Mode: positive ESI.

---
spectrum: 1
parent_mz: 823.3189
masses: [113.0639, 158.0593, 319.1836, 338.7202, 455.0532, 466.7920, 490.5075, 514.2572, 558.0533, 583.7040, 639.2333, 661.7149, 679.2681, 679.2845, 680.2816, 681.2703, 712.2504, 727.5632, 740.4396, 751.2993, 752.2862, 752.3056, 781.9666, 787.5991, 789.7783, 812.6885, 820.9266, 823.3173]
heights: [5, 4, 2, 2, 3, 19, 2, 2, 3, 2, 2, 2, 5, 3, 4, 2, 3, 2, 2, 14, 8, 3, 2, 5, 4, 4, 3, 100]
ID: Formula: undetermined. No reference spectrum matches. The spectrum may be mixed. Elutes at 11.2 min. CE 15.

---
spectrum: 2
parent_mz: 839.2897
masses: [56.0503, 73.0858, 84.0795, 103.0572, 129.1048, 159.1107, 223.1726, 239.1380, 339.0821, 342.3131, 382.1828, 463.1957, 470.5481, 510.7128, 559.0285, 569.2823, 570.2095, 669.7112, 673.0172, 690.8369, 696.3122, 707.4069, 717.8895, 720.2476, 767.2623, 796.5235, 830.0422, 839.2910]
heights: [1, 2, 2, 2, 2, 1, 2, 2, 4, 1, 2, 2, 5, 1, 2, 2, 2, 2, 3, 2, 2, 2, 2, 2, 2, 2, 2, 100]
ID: Formula: undetermined. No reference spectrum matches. Elutes at 11.2 min. CE 15.

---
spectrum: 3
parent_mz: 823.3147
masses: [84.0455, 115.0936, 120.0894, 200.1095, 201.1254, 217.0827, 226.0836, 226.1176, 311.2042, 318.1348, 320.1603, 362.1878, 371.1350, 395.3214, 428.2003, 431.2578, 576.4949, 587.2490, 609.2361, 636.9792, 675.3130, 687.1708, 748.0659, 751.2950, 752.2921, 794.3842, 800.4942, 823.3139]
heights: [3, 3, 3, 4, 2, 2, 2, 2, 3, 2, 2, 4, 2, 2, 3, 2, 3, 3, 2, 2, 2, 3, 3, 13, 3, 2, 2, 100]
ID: Formula: undetermined. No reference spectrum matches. Elutes at 11.3 min. CE 15.

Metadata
Mass spectrometer: Waters SYNAPT G2-S
